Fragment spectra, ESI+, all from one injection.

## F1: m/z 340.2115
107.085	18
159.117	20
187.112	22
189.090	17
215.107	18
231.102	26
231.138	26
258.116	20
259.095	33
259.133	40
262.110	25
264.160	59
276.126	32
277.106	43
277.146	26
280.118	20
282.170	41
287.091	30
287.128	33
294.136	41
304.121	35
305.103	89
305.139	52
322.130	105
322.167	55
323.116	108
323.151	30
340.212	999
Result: Best ion formula, uncertain: C18H30NO5+. This ion alone may not settle the call. Retention time: 47 s.

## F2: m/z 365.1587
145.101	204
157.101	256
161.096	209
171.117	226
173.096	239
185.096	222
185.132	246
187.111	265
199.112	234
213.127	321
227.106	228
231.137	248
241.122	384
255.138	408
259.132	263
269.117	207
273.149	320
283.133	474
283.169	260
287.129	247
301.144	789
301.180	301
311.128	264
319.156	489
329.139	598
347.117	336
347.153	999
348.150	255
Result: Mass differences fit 3 H2O to 311.128, C6H12O6 to 185.096. Small ions: 171.117 C13H15+, 157.101 C12H13+, 145.101 C11H13+. Formula: undetermined. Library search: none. Retention time: 52 s.

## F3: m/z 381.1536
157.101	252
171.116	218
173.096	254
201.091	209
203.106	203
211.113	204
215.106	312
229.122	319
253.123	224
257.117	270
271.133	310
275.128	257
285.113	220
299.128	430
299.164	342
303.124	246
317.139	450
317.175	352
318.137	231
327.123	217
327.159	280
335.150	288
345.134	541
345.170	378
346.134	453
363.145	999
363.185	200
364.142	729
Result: Mass differences fit 3 H2O to 327.123, C6H12O6 to 201.091. Small ions: 173.096 C12H13O+, 171.116 C13H15+, 157.101 C12H13+. Formula: undetermined. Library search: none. Retention time: 53 s.

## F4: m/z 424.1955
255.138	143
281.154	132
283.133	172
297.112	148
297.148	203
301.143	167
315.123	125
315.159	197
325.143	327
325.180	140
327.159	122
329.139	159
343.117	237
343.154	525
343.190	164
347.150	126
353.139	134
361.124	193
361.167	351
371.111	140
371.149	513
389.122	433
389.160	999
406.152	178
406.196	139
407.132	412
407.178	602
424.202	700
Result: Formula: undetermined. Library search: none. Retention time: 55 s.

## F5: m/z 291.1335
122.060	104	C7H8NO+
124.075	24	C7H10NO+
145.101	26	C11H13+
157.101	39	C12H13+
159.117	33	C12H15+
162.091	42	C10H12NO+
171.117	28	C13H15+
175.111	28	C12H15O+
185.096	36	C13H13O+
185.132	30	C14H17+
187.111	26	C13H15O+
200.107	50	C13H14NO+ (C2H5NO3 lost)
202.123	92	C13H16NO+ (C2H3NO3 lost)
203.105	38
205.098	48
212.106	35	C14H14NO+ (CH5NO3 lost)
227.105	36
228.102	79	C14H14NO2+ (CH5NO2 lost)
230.118	60	C14H16NO2+ (CH3NO2 lost)
231.102	26	C14H15O3+ (CH4N2O lost)
245.129	470
245.153	36
246.112	80	C14H16NO3+ (CH3NO lost)
247.145	46	C14H19N2O2+ (CO2 lost)
273.123	467	C15H17N2O3+ (H2O lost)
273.149	41
274.107	180	C15H16NO4+ (NH3 lost)
291.134	999	C15H19N2O4+ precursor
Result: Ion formula C15H19N2O4+; adduct and structure open. Retention time: 58 s.

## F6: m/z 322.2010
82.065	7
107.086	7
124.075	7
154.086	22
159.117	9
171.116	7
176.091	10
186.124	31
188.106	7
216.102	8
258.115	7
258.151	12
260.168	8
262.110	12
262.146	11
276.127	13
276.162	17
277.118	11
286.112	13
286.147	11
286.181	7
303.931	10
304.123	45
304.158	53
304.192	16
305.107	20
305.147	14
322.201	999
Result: Best ion formula, uncertain: C18H28NO4+. Retention time: 65 s.

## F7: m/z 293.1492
133.101	19	C10H13+
136.076	19	C8H10NO+
138.091	24	C8H12NO+
145.101	18	C11H13+
159.081	21	C11H11O+
159.117	23	C12H15+
162.091	20	C10H12NO+
173.096	19	C12H13O+
176.107	25	C11H14NO+
177.127	33	C12H17O+
187.112	31	C13H15O+
201.126	25
202.122	37	C13H16NO+ (C2H5NO3 lost)
204.138	68	C13H18NO+ (C2H3NO3 lost)
206.118	84	C12H16NO2+ (C3H5NO2 lost)
215.105	20
229.120	36
230.118	27	C14H16NO2+ (CH5NO2 lost)
233.128	26	C13H17N2O2+ (C2H4O2 lost)
247.143	54
248.128	109	C14H18NO3+ (CH3NO lost)
249.160	38	C14H21N2O2+ (CO2 lost)
257.968	140
275.101	32
275.138	183	C15H19N2O3+ (H2O lost)
275.978	53
276.123	89	C15H18NO4+ (NH3 lost)
293.151	999	C15H21N2O4+ precursor
Result: Likely formula C15H20N2O4 ([M+H]+, ion C15H21N2O4+). Retention time: 67 s.
Structure candidates for C15H20N2O4 [M+H]+, most likely first: Bripiodionen, CC(C)C1OC(=C2C(=O)C(CC(N)=O)N=C2O)C=CC1C 0.17; Epiderstatin, CC1CC(C)C(O)=NC1=CC(=O)CC1CC(=O)N=C(O)C1 0.09; other 0.74

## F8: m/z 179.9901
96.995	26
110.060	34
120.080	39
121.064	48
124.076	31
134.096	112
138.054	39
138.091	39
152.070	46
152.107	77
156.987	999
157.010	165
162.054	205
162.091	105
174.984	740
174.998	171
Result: Reads as calcium adduct ion (CaC5H6N3S+). Retention time: 68 s.

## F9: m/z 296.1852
87.044	22	C4H7O2+
119.086	6
133.101	6
147.080	46	C10H11O+
159.081	7
173.096	10
187.112	12	C13H15O+
189.127	7
191.107	7
215.106	18	C14H15O2+ (C2H11NO2 lost)
219.101	6
232.098	14
232.134	8
233.117	50	C14H17O3+ (C2H9NO lost)
236.128	8
236.164	199	C14H22NO2+ (C2H4O2 lost)
250.109	10
250.146	16
259.965	11
260.129	7
260.165	5
261.112	25
277.919	7
278.105	13
278.141	39
278.176	20
279.122	41
296.186	999	C16H26NO4+ precursor
Result: Likely formula C16H25NO4 ([M+H]+, ion C16H26NO4+). Retention time: 69 s.

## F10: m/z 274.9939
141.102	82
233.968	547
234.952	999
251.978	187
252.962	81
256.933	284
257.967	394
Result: Likely inorganic or metal-containing ion. Retention time: 73 s.

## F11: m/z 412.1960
215.107	114	C14H15O2+
243.138	113	C16H19O2+
245.117	109	C15H17O3+
253.123	112	C17H17O2+
267.137	115	C18H19O2+
271.132	147
285.148	188	C18H21O3+
289.143	138	C17H21O4+
303.159	118	C18H23O4+
313.144	406	C19H21O4+ (CH9NO4 lost)
317.138	194	C18H21O5+ (C2H9NO3 lost)
331.117	189	C18H19O6+ (C2H11NO2 lost)
331.154	645	C19H23O5+ (CH7NO3 lost)
331.190	111
335.151	158
341.138	198	C20H21O5+ (H9NO3 lost)
349.127	197	C18H21O7+ (C2H9NO lost)
349.165	328	C19H25O6+ (CH5NO2 lost)
359.112	121
359.149	542	C20H23O6+ (2 H2O + NH3 lost)
359.187	143
371.108	127
371.148	184
377.114	395
377.162	999
395.133	430
395.178	554
412.197	212	C20H30NO8+ precursor
Result: Likely formula C20H26O8 ([M+NH4]+, ion C20H30NO8+). Retention time: 79 s.

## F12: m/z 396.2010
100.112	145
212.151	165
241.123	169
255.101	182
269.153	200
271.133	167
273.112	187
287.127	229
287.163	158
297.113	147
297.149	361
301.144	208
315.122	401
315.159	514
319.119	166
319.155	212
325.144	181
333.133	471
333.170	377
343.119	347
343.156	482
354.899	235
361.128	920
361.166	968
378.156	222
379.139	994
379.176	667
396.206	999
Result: Small ions: 100.112 C6H14N+. Formula: undetermined. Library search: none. Retention time: 79 s.

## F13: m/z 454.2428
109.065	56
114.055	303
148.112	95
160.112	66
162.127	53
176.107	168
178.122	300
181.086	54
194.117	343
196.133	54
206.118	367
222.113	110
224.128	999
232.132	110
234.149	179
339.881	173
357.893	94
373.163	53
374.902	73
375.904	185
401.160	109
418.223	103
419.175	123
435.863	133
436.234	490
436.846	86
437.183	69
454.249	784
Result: Mass differences fit 2 H2O to 418.223. Small ions: 162.127 C11H16N+, 160.112 C11H14N+, 148.112 C10H14N+, 114.055 C5H8NO2+, 109.065 C7H9O+. Formula: undetermined. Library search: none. Retention time: 82 s.

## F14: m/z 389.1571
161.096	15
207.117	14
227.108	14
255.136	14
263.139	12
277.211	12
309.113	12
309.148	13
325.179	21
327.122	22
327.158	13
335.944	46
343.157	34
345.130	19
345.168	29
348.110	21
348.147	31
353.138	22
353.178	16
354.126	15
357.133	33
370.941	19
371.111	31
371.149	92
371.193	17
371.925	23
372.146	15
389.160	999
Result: Mass differences fit CO2 to 345.168. Formula: undetermined. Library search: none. Retention time: 85 s.

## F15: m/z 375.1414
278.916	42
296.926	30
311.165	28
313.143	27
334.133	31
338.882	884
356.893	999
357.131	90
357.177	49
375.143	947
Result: Ion formula C18H24NaO7+; adduct and structure open. This ion alone may not settle the call. Retention time: 93 s.

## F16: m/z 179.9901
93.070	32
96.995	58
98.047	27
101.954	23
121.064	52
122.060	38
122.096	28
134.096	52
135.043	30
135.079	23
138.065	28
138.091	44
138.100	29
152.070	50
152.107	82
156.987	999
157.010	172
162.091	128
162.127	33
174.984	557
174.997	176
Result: Reads as calcium adduct ion (CaC5H6N3S+). Retention time: 94 s.

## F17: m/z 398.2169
171.116	139	C13H15+
215.107	139	C14H15O2+
229.122	129
243.138	128
255.138	143	C17H19O2+
257.118	221
271.133	215	C17H19O3+
273.149	140	C17H21O3+
275.128	160
289.143	210	C17H21O4+
299.128	254	C18H19O4+ (C2H13NO3 lost)
299.164	235	C19H23O3+ (CH9NO4 lost)
301.143	123	C18H21O4+ (C2H11NO3 lost)
303.123	205	C17H19O5+ (C3H13NO2 lost)
317.138	513	C18H21O5+ (C2H11NO2 lost)
317.175	245	C19H25O4+ (CH7NO3 lost)
321.133	169	C17H21O6+ (C3H11NO lost)
327.123	165
335.149	494	C18H23O6+ (C2H9NO lost)
345.132	455
345.170	315	C20H25O5+ (2 H2O + NH3 lost)
357.132	233
363.143	999
363.181	309
381.117	140
381.154	936
381.191	149	C20H29O7+ (NH3 lost)
398.218	493	C20H32NO7+ precursor
Result: Likely formula C20H28O7 ([M+NH4]+, ion C20H32NO7+). Retention time: 95 s.

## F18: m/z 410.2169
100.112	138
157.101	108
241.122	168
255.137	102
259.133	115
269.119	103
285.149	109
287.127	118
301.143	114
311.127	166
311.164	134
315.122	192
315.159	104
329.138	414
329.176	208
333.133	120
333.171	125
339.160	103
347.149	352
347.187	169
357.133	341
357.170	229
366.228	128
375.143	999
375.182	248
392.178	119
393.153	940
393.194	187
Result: Mass differences fit CO2 to 366.228. Small ions: 157.101 C12H13+, 100.112 C6H14N+. Formula: undetermined. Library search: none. Retention time: 101 s.

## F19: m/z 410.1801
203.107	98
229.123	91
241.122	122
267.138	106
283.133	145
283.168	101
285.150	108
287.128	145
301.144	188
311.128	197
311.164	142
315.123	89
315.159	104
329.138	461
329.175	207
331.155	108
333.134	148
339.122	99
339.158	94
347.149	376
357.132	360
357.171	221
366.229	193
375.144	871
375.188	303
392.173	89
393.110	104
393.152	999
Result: Mass differences fit H2O + NH3 to 375.144. Formula: undetermined. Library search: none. Retention time: 101 s.

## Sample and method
Source given for the study: environmental samples
Instrument: Q Exactive
Material: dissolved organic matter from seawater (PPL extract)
Extract: solid phase extraction (PPL), methanol
Method: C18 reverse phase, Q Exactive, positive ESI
Dataset: Lab ETNP 2017 and 2018
MassIVE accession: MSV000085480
